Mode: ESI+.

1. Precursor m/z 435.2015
435.2040[1.000] [precursor],
417.1880[0.503],
297.1482[0.434] [C19H21O3+],
357.1697[0.430] [C21H25O5+ (loss of C2H6O3)],
385.1643[0.384] [C22H25O6+ (loss of CH6O2)],
371.1844[0.342] [C22H27O5+ (loss of CH2O2 + H2O)],
119.0855[0.340] [C9H11+],
255.1382[0.329] [C17H19O2+],
343.1539[0.327] [C20H23O5+ (loss of C3H8O3)],
237.1282[0.309] [C17H17O+],
339.1588[0.302] [C21H23O4+ (loss of C2H8O4)],
215.1066[0.300] [C14H15O2+],
269.1531[0.291] [C18H21O2+],
325.1433[0.285] [C20H21O4+]
ID: Ion formula C23H31O8+; adduct and structure open. Estimated probability 1.00. Retention 461 s.

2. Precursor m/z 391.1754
373.2848[1.000],
391.1748[0.906] [precursor],
149.0233[0.693] [C8H5O3+],
264.2319[0.635],
373.1620[0.275],
271.1326[0.268] [C17H19O3+],
359.1492[0.256] [C20H23O6+ (loss of CH4O)],
313.1427[0.248] [C19H21O4+ (loss of C2H6O3)],
331.1538[0.247] [C19H23O5+ (loss of C2H4O2)],
253.1228[0.235] [C17H17O2+],
285.1486[0.233] [C18H21O3+],
327.1580[0.213] [C20H23O4+ (loss of CH2O2 + H2O)],
345.1694[0.201] [C20H25O5+ (loss of CH2O2)],
211.1117[0.193] [C15H15O+]
ID: C21H27O7+; most likely C21H26O7 as [M+H]+. No structure assigned. Estimated probability 0.85. Retention 463 s.
Possible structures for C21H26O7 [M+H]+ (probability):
  Salvinorin B, COC(=O)C1CC(O)C(=O)C2C1(C)CCC1C(=O)OC(c3ccoc3)CC12C 49%
  C=C1CC23CC1(O)CCC2C12C=COC(O1)C(C)(C(=O)OC)C2C3C(=O)OC 12%
  none of these 39%

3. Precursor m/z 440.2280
405.1959[1.000],
345.1704[0.983] [C20H25O5+ (loss of C2H9NO3)],
373.1651[0.872] [C21H25O6+ (loss of CH9NO2)],
391.1806[0.740],
327.1589[0.612] [C20H23O4+],
423.2101[0.582],
391.1308[0.577],
387.1803[0.541] [C22H27O6+ (loss of 2 H2O + NH3)],
377.1992[0.539],
299.1639[0.509] [C19H23O3+],
405.1508[0.489],
359.1857[0.484] [C21H27O5+ (loss of CH7NO3)],
363.1816[0.482] [C20H27O6+ (loss of C2H7NO2)],
345.1319[0.467] [C19H21O6+ (loss of C3H13NO2)]
ID: C22H34NO8+; most likely C22H30O8 as [M+NH4]+. No structure assigned. Estimated probability 0.98. Retention 464 s.

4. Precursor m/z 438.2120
403.1703[1.000],
421.1852[0.953] [C22H29O8+ (loss of NH3)],
343.1539[0.909] [C20H23O5+ (loss of C2H9NO3)],
389.1596[0.730] [C21H25O7+ (loss of CH7NO)],
371.1492[0.579] [C21H23O6+ (loss of CH9NO2)],
361.1653[0.553] [C20H25O6+ (loss of C2H7NO2)],
375.1807[0.521] [C21H27O6+ (loss of CH5NO2)],
315.1591[0.452] [C19H23O4+],
325.1431[0.434] [C20H21O4+],
329.1377[0.380] [C19H21O5+],
283.1321[0.373],
297.1476[0.355] [C19H21O3+],
403.2136[0.354],
255.1372[0.336] [C17H19O2+]
ID: C22H32NO8+; most likely C22H28O8 as [M+NH4]+. No structure assigned. Class: Prenol lipids. Estimated probability 0.95. Retention 464 s.

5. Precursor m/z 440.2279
405.1942[1.000],
391.1796[0.950],
345.1700[0.897] [C20H25O5+ (loss of C2H9NO3)],
373.1668[0.857],
423.2095[0.804],
327.1588[0.796] [C20H23O4+],
363.1432[0.573] [C19H23O7+ (loss of C3H11NO)],
285.1480[0.532],
363.1809[0.527] [C20H27O6+ (loss of C2H7NO2)],
391.1301[0.520],
359.1851[0.513] [C21H27O5+ (loss of CH7NO3)],
271.1330[0.499],
299.1632[0.488] [C19H23O3+],
313.1420[0.448] [C19H21O4+]
ID: C22H34NO8+; most likely C22H30O8 as [M+NH4]+. No structure assigned. Estimated probability 0.98. Retention 470 s.

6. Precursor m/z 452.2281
435.2036[1.000],
417.1912[0.896] [C23H29O7+ (loss of H2O + NH3)],
403.1794[0.767],
357.1699[0.762] [C21H25O5+ (loss of C2H9NO3)],
389.1985[0.635],
385.1661[0.620] [C22H25O6+ (loss of CH9NO2)],
371.1861[0.614] [C22H27O5+ (loss of CH7NO3)],
339.1592[0.556] [C21H23O4+],
311.1637[0.495] [C20H23O3+],
343.1534[0.444] [C20H23O5+],
399.1771[0.408],
183.1170[0.398] [C14H15+],
325.1433[0.398] [C20H21O4+],
297.1483[0.395]
ID: C23H34NO8+; most likely C23H30O8 as [M+NH4]+. No structure assigned. Class: Prenol lipids. Estimated probability 0.95. Retention 474 s.

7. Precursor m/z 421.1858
421.1866[1.000] [precursor],
389.1565[0.342],
343.1542[0.276] [C20H23O5+ (loss of C2H6O3)],
283.1328[0.262] [C18H19O3+],
329.1384[0.252] [C19H21O5+ (loss of C3H8O3)],
301.1433[0.222] [C18H21O4+],
315.1586[0.217] [C19H23O4+],
269.1168[0.211] [C17H17O3+],
297.1477[0.209] [C19H21O3+],
283.1685[0.205] [C19H23O2+],
311.1272[0.198] [C19H19O4+],
325.1794[0.194] [C21H25O3+ (loss of CH4O5)],
325.1436[0.190] [C20H21O4+ (loss of C2H8O4)],
311.1633[0.188] [C20H23O3+]
ID: C22H29O8+; most likely C22H28O8 as [M+H]+. No structure assigned. Estimated probability 0.85. Retention 475 s.

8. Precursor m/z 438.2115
403.1687[1.000],
343.1539[0.874] [C20H23O5+ (loss of C2H9NO3)],
389.1584[0.870] [C21H25O7+ (loss of CH7NO)],
421.1812[0.690],
375.1785[0.683] [C21H27O6+ (loss of CH5NO2)],
371.1476[0.654] [C21H23O6+ (loss of CH9NO2)],
403.2130[0.575],
315.1583[0.540] [C19H23O4+],
283.1324[0.519],
357.1695[0.485] [C21H25O5+ (loss of CH7NO3)],
325.1431[0.481] [C20H21O4+],
301.1432[0.468] [C18H21O4+],
329.1373[0.461] [C19H21O5+],
297.1485[0.421] [C19H21O3+]
ID: C22H32NO8+; most likely C22H28O8 as [M+NH4]+. No structure assigned. Class: Prenol lipids. Estimated probability 0.96. Retention 476 s.

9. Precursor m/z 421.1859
421.1859[1.000] [precursor],
403.1710[0.326],
343.1534[0.297] [C20H23O5+ (loss of C2H6O3)],
389.1564[0.286],
283.1328[0.272] [C18H19O3+],
107.0490[0.253] [C7H7O+],
311.1256[0.227],
297.1483[0.223] [C19H21O3+],
241.1224[0.223] [C16H17O2+],
255.1374[0.216] [C17H19O2+],
107.0856[0.210] [C8H11+],
269.1174[0.202] [C17H17O3+],
301.1430[0.202] [C18H21O4+],
189.0911[0.196] [C12H13O2+]
ID: C22H29O8+; most likely C22H28O8 as [M+H]+. No structure assigned. Estimated probability 0.83. Retention 481 s.

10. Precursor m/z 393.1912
393.1924[1.000] [precursor],
315.1585[0.603] [C19H23O4+ (loss of C2H6O3)],
375.1793[0.523] [C21H27O6+ (loss of H2O)],
361.1624[0.448],
297.1479[0.440] [C19H21O3+ (loss of C2H8O4)],
255.1369[0.416] [C17H19O2+],
333.1696[0.414] [C19H25O5+ (loss of C2H4O2)],
301.1433[0.411] [C18H21O4+ (loss of C3H8O3)],
283.1329[0.404] [C18H19O3+],
273.1477[0.368] [C17H21O3+],
343.1549[0.362] [C20H23O5+ (loss of CH6O2)],
241.1229[0.351] [C16H17O2+],
259.1328[0.347] [C16H19O3+],
347.1860[0.342] [C20H27O5+ (loss of CH2O2)]
ID: C21H29O7+; most likely C21H28O7 as [M+H]+. No structure assigned. Estimated probability 0.88. Retention 484 s.

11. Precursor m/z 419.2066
419.2091[1.000] [precursor],
341.1744[0.508] [C21H25O4+ (loss of C2H6O3)],
401.1989[0.508],
369.1688[0.463] [C22H25O5+ (loss of CH6O2)],
107.0852[0.386] [C8H11+],
313.1801[0.386] [C20H25O3+],
323.1631[0.382] [C21H23O3+ (loss of C2H8O4)],
239.1423[0.380] [C17H19O+],
387.1426[0.372],
359.1863[0.363] [C21H27O5+ (loss of C2H4O2)],
253.1223[0.359] [C17H17O2+],
295.1323[0.300],
359.1470[0.299],
387.1834[0.299]
ID: Tentative composition C23H31O7+. Estimated probability 0.88. Retention 485 s.

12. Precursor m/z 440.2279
391.1776[1.000],
405.1940[0.917],
345.1696[0.889] [C20H25O5+ (loss of C2H9NO3)],
423.2074[0.789],
373.1649[0.778] [C21H25O6+ (loss of CH9NO2)],
327.1586[0.540] [C20H23O4+],
313.1428[0.533] [C19H21O4+],
285.1476[0.517],
267.1374[0.502],
271.1330[0.495],
363.1808[0.473] [C20H27O6+ (loss of C2H7NO2)],
331.1530[0.460] [C19H23O5+],
387.1769[0.429],
359.1860[0.415] [C21H27O5+ (loss of CH7NO3)]
ID: C22H34NO8+; most likely C22H30O8 as [M+NH4]+. No structure assigned. Estimated probability 0.96. Retention 488 s.

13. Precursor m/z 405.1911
405.1932[1.000] [precursor],
327.1584[0.304] [C20H23O4+ (loss of C2H6O3)],
387.1779[0.228],
267.1374[0.226] [C18H19O2+],
299.1627[0.196],
253.1220[0.189] [C17H17O2+],
211.1118[0.187] [C15H15O+],
373.1653[0.178] [C21H25O6+ (loss of CH4O)],
285.1486[0.175] [C18H21O3+],
313.1419[0.163],
183.1168[0.160] [C14H15+],
93.0700[0.156] [C7H9+],
345.1703[0.155] [C20H25O5+ (loss of C2H4O2)],
359.1855[0.154] [C21H27O5+ (loss of CH2O2)]
ID: C22H29O7+; most likely C22H28O7 as [M+H]+. No structure assigned. Estimated probability 0.84. Retention 488 s.

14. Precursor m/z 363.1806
363.1799[1.000] [precursor],
345.1692[0.721] [C20H25O5+ (loss of H2O)],
285.1479[0.707] [C18H21O3+ (loss of C2H6O3)],
317.1730[0.529],
331.1542[0.505] [C19H23O5+ (loss of CH4O)],
257.1537[0.483] [C17H21O2+],
271.1328[0.440] [C17H19O3+ (loss of C3H8O3)],
303.1587[0.435] [C18H23O4+ (loss of C2H4O2)],
243.1380[0.407] [C16H19O2+],
239.1424[0.363] [C17H19O+],
313.1414[0.362],
267.1371[0.354] [C18H19O2+ (loss of C2H8O4)],
299.1641[0.342] [C19H23O3+ (loss of CH2O2 + H2O)],
183.1168[0.329] [C14H15+]
ID: C20H27O6+; most likely C20H26O6 as [M+H]+. No structure assigned. Estimated probability 0.90. Retention 490 s.

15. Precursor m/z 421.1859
421.1841[1.000] [precursor],
389.1564[0.327],
255.1378[0.256] [C17H19O2+],
269.1526[0.244] [C18H21O2+],
283.1327[0.242] [C18H19O3+],
311.1631[0.219] [C20H23O3+],
301.1432[0.210] [C18H21O4+],
329.1375[0.210] [C19H21O5+ (loss of C3H8O3)],
157.1012[0.208] [C12H13+],
343.1531[0.208] [C20H23O5+ (loss of C2H6O3)],
241.1217[0.202] [C16H17O2+],
315.1573[0.193],
95.0855[0.190] [C7H11+],
185.0965[0.186] [C13H13O+]
ID: C22H29O8+; most likely C22H28O8 as [M+H]+. No structure assigned. Estimated probability 0.85. Retention 492 s.

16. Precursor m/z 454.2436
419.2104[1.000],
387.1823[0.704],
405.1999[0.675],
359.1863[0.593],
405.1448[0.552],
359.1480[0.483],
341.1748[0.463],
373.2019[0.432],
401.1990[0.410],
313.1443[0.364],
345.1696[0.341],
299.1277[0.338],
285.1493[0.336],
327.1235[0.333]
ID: C23H36NO8+; most likely C23H32O8 as [M+NH4]+. No structure assigned. Retention 494 s.

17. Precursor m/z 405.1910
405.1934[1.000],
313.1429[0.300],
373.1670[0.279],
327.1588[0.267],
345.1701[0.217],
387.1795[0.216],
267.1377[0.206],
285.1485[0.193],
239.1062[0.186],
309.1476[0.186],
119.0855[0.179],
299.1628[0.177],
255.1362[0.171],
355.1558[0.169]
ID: Losses from the precursor: H2O to 387.1795, C2H4O2 to 345.1701. By mass alone: 119.0855 C9H11+. Retention 500 s.

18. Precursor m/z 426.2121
377.1967[1.000],
331.1541[0.243] [C19H23O5+ (loss of C2H9NO3)],
291.1585[0.235] [C17H23O4+],
391.1710[0.232],
377.1577[0.212] [C20H25O7+ (loss of CH7NO)],
409.1843[0.200] [C21H29O8+ (loss of NH3)],
363.1800[0.198] [C20H27O6+ (loss of CH5NO2)],
359.1477[0.191] [C20H23O6+ (loss of CH9NO2)],
299.1276[0.186] [C18H19O4+],
359.1864[0.184],
271.1325[0.173],
243.1374[0.161] [C16H19O2+],
349.1649[0.160] [C19H25O6+ (loss of C2H7NO2)],
331.1903[0.154] [C20H27O4+ (loss of CH5NO4)]
ID: C21H32NO8+; most likely C21H28O8 as [M+NH4]+. No structure assigned. Estimated probability 0.94. Retention 507 s.

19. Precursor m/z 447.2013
447.2034[1.000] [precursor],
415.1735[0.150] [C23H27O7+ (loss of CH4O)],
351.1961[0.122] [C23H27O3+ (loss of CH4O5)],
337.1429[0.085] [C21H21O4+],
397.2034[0.084],
145.1011[0.083] [C11H13+],
281.1166[0.082] [C18H17O3+],
109.0647[0.080] [C7H9O+],
107.0856[0.079] [C8H11+],
179.1067[0.076] [C11H15O2+],
133.1014[0.076] [C10H13+],
203.1062[0.075] [C13H15O2+],
211.1110[0.073] [C15H15O+],
241.1219[0.072] [C16H17O2+]
ID: Tentative composition C24H31O8+. Estimated probability 0.89. Retention 510 s.

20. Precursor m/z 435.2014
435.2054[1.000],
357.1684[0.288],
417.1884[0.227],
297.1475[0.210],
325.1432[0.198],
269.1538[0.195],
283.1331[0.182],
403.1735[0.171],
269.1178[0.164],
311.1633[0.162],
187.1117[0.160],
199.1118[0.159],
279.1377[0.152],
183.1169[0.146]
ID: No confident match or formula. Retention 512 s.

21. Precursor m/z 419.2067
419.2067[1.000] [precursor],
401.1937[0.371],
387.1813[0.282] [C22H27O6+ (loss of CH4O)],
327.1586[0.279] [C20H23O4+ (loss of C3H8O3)],
359.1862[0.255] [C21H27O5+ (loss of C2H4O2)],
369.1703[0.230] [C22H25O5+ (loss of CH6O2)],
341.1734[0.228] [C21H25O4+ (loss of C2H6O3)],
285.1485[0.217] [C18H21O3+],
225.1278[0.216] [C16H17O+],
199.1120[0.212] [C14H15O+],
107.0854[0.210] [C8H11+],
119.0856[0.209] [C9H11+],
211.1117[0.196] [C15H15O+],
309.1479[0.187] [C20H21O3+]
ID: Ion formula C23H31O7+; adduct and structure open. Estimated probability 0.94. Retention 519 s.

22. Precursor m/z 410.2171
393.1933[1.000],
375.1801[0.997] [C21H27O6+ (loss of H2O + NH3)],
361.1653[0.902] [C20H25O6+ (loss of CH7NO)],
315.1583[0.665] [C19H23O4+ (loss of C2H9NO3)],
333.1694[0.495] [C19H25O5+ (loss of C2H7NO2)],
301.1416[0.490],
347.1851[0.455] [C20H27O5+ (loss of CH5NO2)],
297.1485[0.400] [C19H21O3+],
357.1701[0.389] [C21H25O5+ (loss of 2 H2O + NH3)],
343.1539[0.380] [C20H23O5+ (loss of CH9NO2)],
255.1381[0.368],
375.2184[0.360],
347.2230[0.334],
287.1641[0.315] [C18H23O3+]
ID: C21H32NO7+; most likely C21H28O7 as [M+NH4]+. No structure assigned. Estimated probability 0.96. Retention 521 s.

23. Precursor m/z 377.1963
377.1963[1.000] [precursor],
249.1465[0.767],
299.1636[0.718] [C19H23O3+ (loss of C2H6O3)],
327.1573[0.622],
317.1749[0.592] [C19H25O4+ (loss of C2H4O2)],
345.1710[0.591] [C20H25O5+ (loss of CH4O)],
285.1486[0.536] [C18H21O3+ (loss of C3H8O3)],
239.1434[0.503] [C17H19O+],
211.1122[0.487] [C15H15O+],
171.1170[0.437] [C13H15+],
257.1176[0.432] [C16H17O3+],
359.1855[0.429] [C21H27O5+ (loss of H2O)],
243.1381[0.414] [C16H19O2+],
303.1598[0.411] [C18H23O4+ (loss of C3H6O2)]
ID: C21H29O6+; most likely C21H28O6 as [M+H]+. No structure assigned. Estimated probability 0.87. Retention 526 s.

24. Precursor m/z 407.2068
407.2095[1.000] [precursor],
375.1815[0.711] [C21H27O6+ (loss of CH4O)],
329.1749[0.698] [C20H25O4+ (loss of C2H6O3)],
269.1534[0.673] [C18H21O2+],
119.0852[0.574] [C9H11+],
301.1436[0.534] [C18H21O4+],
183.1169[0.524] [C14H15+],
283.1680[0.521] [C19H23O2+],
107.0856[0.514] [C8H11+],
269.1166[0.504],
227.1430[0.442] [C16H19O+],
389.1956[0.440] [C22H29O6+ (loss of H2O)],
347.1872[0.436],
361.2010[0.415] [C21H29O5+ (loss of CH2O2)]
ID: C22H31O7+; most likely C22H30O7 as [M+H]+. No structure assigned. Estimated probability 0.85. Retention 530 s.

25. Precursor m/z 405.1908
405.1884[1.000] [precursor],
327.1587[0.329] [C20H23O4+ (loss of C2H6O3)],
249.1479[0.329] [C15H21O3+],
373.1641[0.183] [C21H25O6+ (loss of CH4O)],
355.1539[0.136] [C21H23O5+ (loss of CH6O2)],
189.1276[0.136] [C13H17O+],
285.1480[0.131] [C18H21O3+],
281.1530[0.128] [C19H21O2+],
327.1951[0.127] [C21H27O3+ (loss of CH2O4)],
299.1623[0.125],
267.1371[0.123] [C18H19O2+],
203.1429[0.122] [C14H19O+],
253.1590[0.119] [C18H21O+],
345.1693[0.118] [C20H25O5+ (loss of C2H4O2)]
ID: C22H29O7+; most likely C22H28O7 as [M+H]+. No structure assigned. Estimated probability 0.83. Retention 546 s.
Possible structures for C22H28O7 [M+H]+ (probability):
  COC(=O)C1CC(OC)C(=O)C2C1(C)CCC1C(=O)OC(c3ccoc3)CC12C 39%
  COC(=O)C1=CCCC2C1(C(=O)OC)CCC(C)C21CC(c2ccoc2)OC1O (in silico) 3%
  COC1OC(=O)C=C1C1(OC)CC2(C)C(C)CC3OC(=O)C4=CCCC2(O1)C43C (in silico) 3%
  none of these 55%

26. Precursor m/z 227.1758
100.1121[1.000] [C6H14N+],
227.1757[0.479] [precursor],
209.1648[0.325] [C12H21N2O+ (loss of H2O)],
83.0856[0.035]
ID: C12H23N2O2+; most likely C12H22N2O2 as [M+H]+. No structure assigned. Estimated probability 0.84. Retention 553 s.
Possible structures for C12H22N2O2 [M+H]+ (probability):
  1,8-diazacyclotetradecane-2,7-dione, O=C1CCCCC(=O)NCCCCCCN1 38%
  none of these 62%

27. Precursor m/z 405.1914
405.1891[1.000] [precursor],
373.1645[0.308] [C21H25O6+ (loss of CH4O)],
267.1378[0.239] [C18H19O2+],
387.2174[0.215],
253.1221[0.202] [C17H17O2+],
327.1584[0.191] [C20H23O4+ (loss of C2H6O3)],
313.1422[0.191] [C19H21O4+ (loss of C3H8O3)],
285.1476[0.187] [C18H21O3+],
119.0856[0.186] [C9H11+],
327.1947[0.185] [C21H27O3+ (loss of CH2O4)],
387.1777[0.179],
133.1012[0.174] [C10H13+],
225.1281[0.172] [C16H17O+],
157.1016[0.167] [C12H13+]
ID: C22H29O7+; most likely C22H28O7 as [M+H]+. No structure assigned. Estimated probability 0.83. Retention 555 s.
Possible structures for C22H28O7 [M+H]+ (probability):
  COC(=O)C1CC(OC)C(=O)C2C1(C)CCC1C(=O)OC(c3ccoc3)CC12C 13%
  C=C1CC23CC1(O)CCC2C12CCC(OC(C)=O)C(C)(C(=O)O1)C2C3C(=O)OC 13%
  COC(=O)C1C2C3(C=CC(OC)C2(C)C(=O)O3)C2CCC3(OC)CC12CC31CO1 7%
  none of these 67%

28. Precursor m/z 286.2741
268.2633[1.000] [C17H34NO+ (loss of H2O)],
286.2742[0.418] [precursor],
86.0602[0.216] [C4H8NO+],
100.0756[0.088] [C5H10NO+]
ID: C17H36NO2+; most likely C17H35NO2 as [M+H]+. No structure assigned. Estimated probability 0.89. Retention 558 s.

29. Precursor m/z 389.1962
389.1945[1.000] [precursor],
311.1637[0.337] [C20H23O3+ (loss of C2H6O3)],
340.1486[0.291],
209.1316[0.283] [C16H17+],
297.1482[0.277] [C19H21O3+ (loss of C3H8O3)],
329.1742[0.233] [C20H25O4+ (loss of C2H4O2)],
371.1852[0.231] [C22H27O5+ (loss of H2O)],
357.1686[0.223] [C21H25O5+ (loss of CH4O)],
269.1534[0.211] [C18H21O2+],
283.1692[0.196] [C19H23O2+],
171.1169[0.190] [C13H15+],
251.1428[0.188] [C18H19O+],
280.1260[0.184],
283.1333[0.184] [C18H19O3+]
ID: Likely Quassin, COC1=CC(C)C2CC3OC(=O)CC4C(C)=C(OC)C(=O)C(C2(C)C1=O)C34C (C22H28O6, [M+H]+). Estimated probability 0.77. Retention 563 s.
Possible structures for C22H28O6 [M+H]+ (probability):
  Quassin, COC1=CC(C)C2CC3OC(=O)CC4C(C)=C(OC)C(=O)C(C2(C)C1=O)C34C 77%
  COC(=O)C1=CCCC2C3(C)CC(c4ccoc4)OC(=O)C3CC(OC)C12C 4%
  COC1=CC(C)C2CC3OC(=O)C=C4C(C)C5OCOC5C(C43C)C2(C)C1=O 4%
  none of these 15%

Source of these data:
Source given for the study: environmental samples
MS platform: Q Exactive
Extract: solid phase extraction (PPL), methanol
Material: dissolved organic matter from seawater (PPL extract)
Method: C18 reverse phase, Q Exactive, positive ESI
Study: Lab ETNP 2017 and 2018
Keywords: DOM, marine metabolomes
